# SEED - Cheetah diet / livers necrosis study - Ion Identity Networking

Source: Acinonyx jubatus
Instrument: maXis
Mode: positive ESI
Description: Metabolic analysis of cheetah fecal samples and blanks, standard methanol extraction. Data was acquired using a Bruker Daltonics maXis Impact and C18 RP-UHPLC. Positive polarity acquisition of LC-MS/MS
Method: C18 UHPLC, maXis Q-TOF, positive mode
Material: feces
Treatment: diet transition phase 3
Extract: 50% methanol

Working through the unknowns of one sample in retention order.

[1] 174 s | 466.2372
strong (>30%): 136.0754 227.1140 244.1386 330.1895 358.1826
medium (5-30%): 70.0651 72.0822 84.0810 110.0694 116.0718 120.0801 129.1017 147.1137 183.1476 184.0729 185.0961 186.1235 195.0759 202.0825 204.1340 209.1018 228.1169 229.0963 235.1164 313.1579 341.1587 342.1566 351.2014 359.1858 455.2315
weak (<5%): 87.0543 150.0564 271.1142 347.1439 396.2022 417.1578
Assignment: By mass alone: 120.0801 C8H10N+, 84.0810 C5H10N+, 70.0651 C4H8N+. Commonly read as 70.0651 (proline immonium), though other structures fit. No formula scored well. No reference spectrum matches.

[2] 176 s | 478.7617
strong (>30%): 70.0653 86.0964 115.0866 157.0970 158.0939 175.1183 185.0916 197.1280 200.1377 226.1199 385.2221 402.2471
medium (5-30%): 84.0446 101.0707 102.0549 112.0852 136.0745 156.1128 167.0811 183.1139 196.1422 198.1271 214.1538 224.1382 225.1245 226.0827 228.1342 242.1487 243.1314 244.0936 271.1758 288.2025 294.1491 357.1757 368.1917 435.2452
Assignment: By mass alone: 115.0866 C5H11N2O+, 102.0549 C4H8NO2+, 101.0707 C4H9N2O+, 86.0964 C5H12N+, 84.0446 C4H6NO+, 70.0653 C4H8N+. Commonly read as 86.0964 (leucine or isoleucine immonium), 84.0446 (glutamate or glutamine fragment), 70.0653 (proline immonium), though other structures fit. No formula scored well. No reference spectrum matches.

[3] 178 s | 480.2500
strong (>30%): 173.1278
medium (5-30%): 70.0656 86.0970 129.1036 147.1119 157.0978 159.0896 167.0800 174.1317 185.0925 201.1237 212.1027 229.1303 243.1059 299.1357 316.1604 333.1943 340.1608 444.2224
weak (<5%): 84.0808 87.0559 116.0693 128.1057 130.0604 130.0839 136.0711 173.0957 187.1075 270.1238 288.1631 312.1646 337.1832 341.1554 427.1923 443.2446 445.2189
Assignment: By mass alone: 147.1119 C6H15N2O2+, 86.0970 C5H12N+, 70.0656 C4H8N+. Commonly read as 86.0970 (leucine or isoleucine immonium), though other structures fit. No formula scored well. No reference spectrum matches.

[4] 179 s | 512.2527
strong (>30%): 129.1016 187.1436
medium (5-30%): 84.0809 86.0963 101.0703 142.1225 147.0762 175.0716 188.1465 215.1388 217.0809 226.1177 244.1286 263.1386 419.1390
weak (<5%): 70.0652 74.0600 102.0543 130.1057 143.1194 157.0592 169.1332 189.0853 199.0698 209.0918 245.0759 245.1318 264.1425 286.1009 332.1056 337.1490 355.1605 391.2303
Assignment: By mass alone: 101.0703 C4H9N2O+, 86.0963 C5H12N+, 84.0809 C5H10N+. No formula scored well. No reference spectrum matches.

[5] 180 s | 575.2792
strong (>30%): 86.0958 [C5H12N+] 120.0801 [C8H10N+] 129.1012 [C6H13N2O+] 136.0755 [C8H10NO+] 183.1491 [C10H19N2O+] 184.1072 [C8H14N3O2+] 195.0756 [C9H11N2O3+] 202.0815 [C7H12N3O4+] 204.1339 266.1483 291.1343 308.1600 325.1856 351.2004 356.1960 384.1903 465.2466 520.2638 [C24H39N3NaO8+]
medium (5-30%): 70.0655 [C4H8N+] 84.0808 [C5H10N+] 125.0709 [C6H9N2O+] 130.0855 [C6H12NO2+] 137.0613 147.1136 186.1216 [C6H17N3NaO2+] 211.1432 [C11H19N2O2+] 212.1021 [C9H14N3O3+] 219.1491 [C13H19N2O+] 220.1437 [C12H18N3O+] 229.0932 307.1771 316.1259 479.1886 520.7616 560.2592 [C24H37N6NaO8+•] 560.7610
Assignment: Best ion formula, uncertain: C25H40N6NaO8+. This ion alone may not settle the call. (p = 0.79)

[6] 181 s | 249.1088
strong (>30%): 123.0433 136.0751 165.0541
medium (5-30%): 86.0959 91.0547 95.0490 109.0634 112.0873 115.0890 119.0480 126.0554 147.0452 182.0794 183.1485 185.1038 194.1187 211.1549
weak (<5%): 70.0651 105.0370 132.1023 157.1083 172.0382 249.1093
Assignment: Composition C12H18NaO4+; not identified further. This ion alone may not settle the call.

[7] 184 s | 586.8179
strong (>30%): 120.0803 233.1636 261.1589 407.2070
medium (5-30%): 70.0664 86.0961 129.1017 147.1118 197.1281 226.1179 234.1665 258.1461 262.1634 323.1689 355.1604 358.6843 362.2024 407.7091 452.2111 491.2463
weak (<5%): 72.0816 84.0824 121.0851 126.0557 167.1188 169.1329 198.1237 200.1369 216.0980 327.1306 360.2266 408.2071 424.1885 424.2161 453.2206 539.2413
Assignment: By mass alone: 147.1118 C6H15N2O2+, 120.0803 C8H10N+, 86.0961 C5H12N+. Commonly read as 120.0803 (phenylalanine immonium), though other structures fit. No formula scored well. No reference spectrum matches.

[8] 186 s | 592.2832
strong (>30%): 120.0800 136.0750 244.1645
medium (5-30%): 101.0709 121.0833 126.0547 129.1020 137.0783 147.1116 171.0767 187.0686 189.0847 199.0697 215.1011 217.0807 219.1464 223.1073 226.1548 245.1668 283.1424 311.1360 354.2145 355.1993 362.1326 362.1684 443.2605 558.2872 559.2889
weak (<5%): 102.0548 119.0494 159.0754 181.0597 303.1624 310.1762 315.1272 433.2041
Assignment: By mass alone: 147.1116 C6H15N2O2+, 120.0800 C8H10N+, 101.0709 C4H9N2O+. Commonly read as 120.0800 (phenylalanine immonium), though other structures fit. No formula scored well. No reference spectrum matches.
